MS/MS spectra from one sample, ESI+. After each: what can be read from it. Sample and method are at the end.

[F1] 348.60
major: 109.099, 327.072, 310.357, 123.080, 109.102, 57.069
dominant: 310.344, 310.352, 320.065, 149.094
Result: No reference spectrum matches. No confident formula. Fragments with one fitting formula: 123.080 C8H11O+. Elutes at 26.8 min.

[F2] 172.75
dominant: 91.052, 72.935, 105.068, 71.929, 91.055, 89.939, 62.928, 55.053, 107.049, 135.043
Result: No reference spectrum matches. No confident formula. Elutes at 26.8 min.

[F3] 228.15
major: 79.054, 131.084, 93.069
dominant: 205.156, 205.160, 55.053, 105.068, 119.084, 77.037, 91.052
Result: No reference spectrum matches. No confident formula. Elutes at 26.8 min.

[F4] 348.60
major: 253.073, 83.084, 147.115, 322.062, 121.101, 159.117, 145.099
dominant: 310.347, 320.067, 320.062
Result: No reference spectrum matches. No confident formula. Elutes at 26.8 min.

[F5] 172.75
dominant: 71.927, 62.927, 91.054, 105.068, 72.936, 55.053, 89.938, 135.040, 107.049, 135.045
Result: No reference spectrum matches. No confident formula. Elutes at 26.8 min.

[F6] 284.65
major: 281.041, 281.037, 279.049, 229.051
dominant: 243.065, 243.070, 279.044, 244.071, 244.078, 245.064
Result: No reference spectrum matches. No confident formula. Elutes at 26.9 min.

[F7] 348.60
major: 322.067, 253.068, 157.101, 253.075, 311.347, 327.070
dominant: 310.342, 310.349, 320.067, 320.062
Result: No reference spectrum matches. No confident formula. Elutes at 26.9 min.

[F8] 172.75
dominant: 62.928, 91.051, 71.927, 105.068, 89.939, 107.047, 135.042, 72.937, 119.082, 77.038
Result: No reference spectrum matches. No confident formula. Elutes at 26.9 min.

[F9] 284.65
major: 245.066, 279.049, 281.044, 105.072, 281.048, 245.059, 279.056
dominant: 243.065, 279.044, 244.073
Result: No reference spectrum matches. No confident formula. Elutes at 26.9 min.

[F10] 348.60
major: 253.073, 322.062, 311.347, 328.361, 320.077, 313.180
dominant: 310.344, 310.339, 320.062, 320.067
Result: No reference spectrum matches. No confident formula. Elutes at 26.9 min.

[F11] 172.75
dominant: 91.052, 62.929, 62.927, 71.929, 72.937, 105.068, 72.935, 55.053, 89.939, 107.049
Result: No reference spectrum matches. No confident formula. Elutes at 26.9 min.

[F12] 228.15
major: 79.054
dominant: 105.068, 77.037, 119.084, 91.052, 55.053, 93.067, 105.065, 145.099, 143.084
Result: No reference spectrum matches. No confident formula. Elutes at 26.9 min.

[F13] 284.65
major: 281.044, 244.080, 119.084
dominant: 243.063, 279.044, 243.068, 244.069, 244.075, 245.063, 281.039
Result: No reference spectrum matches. No confident formula. Elutes at 26.9 min.

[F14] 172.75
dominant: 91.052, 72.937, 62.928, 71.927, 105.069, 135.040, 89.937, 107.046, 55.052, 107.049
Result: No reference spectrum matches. No confident formula. Elutes at 26.9 min.

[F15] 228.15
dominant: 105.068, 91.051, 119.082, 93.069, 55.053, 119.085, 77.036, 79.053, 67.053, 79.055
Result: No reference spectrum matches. No confident formula. Fragments with one fitting formula: 119.085 C9H11+. Elutes at 26.9 min.

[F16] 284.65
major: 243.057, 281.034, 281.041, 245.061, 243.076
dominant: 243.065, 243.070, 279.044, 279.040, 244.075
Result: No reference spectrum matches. No confident formula. Elutes at 26.9 min.

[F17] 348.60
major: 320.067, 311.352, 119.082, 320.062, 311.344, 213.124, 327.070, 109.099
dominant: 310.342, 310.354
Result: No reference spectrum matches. No confident formula. Elutes at 26.9 min.

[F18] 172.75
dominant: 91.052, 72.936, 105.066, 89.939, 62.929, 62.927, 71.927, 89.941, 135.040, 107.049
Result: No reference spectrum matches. No confident formula. Elutes at 26.9 min.

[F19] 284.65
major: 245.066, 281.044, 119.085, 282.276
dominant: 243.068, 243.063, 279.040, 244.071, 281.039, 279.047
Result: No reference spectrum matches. No confident formula. Elutes at 26.9 min.

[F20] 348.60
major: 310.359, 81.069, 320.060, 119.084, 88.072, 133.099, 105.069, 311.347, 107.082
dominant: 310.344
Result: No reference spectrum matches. No confident formula. Fragments with one fitting formula: 107.082 C3H11N2O2+. Elutes at 26.9 min.

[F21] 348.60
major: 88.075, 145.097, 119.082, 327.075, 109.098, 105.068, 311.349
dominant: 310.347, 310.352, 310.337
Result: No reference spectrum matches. No confident formula. Elutes at 26.9 min.

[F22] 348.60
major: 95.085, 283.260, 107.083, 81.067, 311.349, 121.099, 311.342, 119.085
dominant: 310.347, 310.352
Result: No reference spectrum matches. No confident formula. Fragments with one fitting formula: 119.085 C9H11+, 95.085 C7H11+. Elutes at 26.9 min.

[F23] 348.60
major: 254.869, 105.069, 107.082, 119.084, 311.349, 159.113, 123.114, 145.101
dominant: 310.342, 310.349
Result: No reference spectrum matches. No confident formula. Fragments with one fitting formula: 107.082 C3H11N2O2+. Elutes at 26.9 min.

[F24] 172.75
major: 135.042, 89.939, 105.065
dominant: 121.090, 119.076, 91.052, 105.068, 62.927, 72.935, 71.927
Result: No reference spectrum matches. No confident formula. Elutes at 26.9 min.

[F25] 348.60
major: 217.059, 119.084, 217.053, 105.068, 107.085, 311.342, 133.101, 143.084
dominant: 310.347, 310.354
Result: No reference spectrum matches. No confident formula. Elutes at 26.9 min.

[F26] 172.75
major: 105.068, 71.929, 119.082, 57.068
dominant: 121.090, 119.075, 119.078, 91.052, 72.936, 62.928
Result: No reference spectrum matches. No confident formula. Elutes at 27.0 min.

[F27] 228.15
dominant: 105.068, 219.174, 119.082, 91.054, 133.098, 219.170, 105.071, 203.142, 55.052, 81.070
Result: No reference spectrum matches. No confident formula. Fragments with one fitting formula: 81.070 C6H9+. Elutes at 27.0 min.

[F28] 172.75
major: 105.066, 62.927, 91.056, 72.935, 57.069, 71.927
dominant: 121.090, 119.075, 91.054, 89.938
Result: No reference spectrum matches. No confident formula. Elutes at 27.0 min.

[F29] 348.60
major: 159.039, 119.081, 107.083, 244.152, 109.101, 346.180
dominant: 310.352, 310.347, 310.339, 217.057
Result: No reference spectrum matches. No confident formula. Elutes at 27.0 min.

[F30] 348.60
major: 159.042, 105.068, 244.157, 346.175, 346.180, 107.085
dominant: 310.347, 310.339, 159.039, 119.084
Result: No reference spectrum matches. No confident formula. Elutes at 27.0 min.

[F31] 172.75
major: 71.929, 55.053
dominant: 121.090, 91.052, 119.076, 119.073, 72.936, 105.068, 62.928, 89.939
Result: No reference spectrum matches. No confident formula. Elutes at 27.0 min.

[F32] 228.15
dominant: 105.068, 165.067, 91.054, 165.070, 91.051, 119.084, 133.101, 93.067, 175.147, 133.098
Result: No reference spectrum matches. No confident formula. Elutes at 27.0 min.

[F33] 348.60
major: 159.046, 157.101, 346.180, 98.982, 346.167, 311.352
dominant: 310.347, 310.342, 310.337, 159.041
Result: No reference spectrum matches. No confident formula. Elutes at 27.0 min.

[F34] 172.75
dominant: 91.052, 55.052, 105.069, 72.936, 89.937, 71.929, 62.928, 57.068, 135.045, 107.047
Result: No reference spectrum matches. No confident formula. Elutes at 27.0 min.

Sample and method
Species named by the depositors: Water
Preparation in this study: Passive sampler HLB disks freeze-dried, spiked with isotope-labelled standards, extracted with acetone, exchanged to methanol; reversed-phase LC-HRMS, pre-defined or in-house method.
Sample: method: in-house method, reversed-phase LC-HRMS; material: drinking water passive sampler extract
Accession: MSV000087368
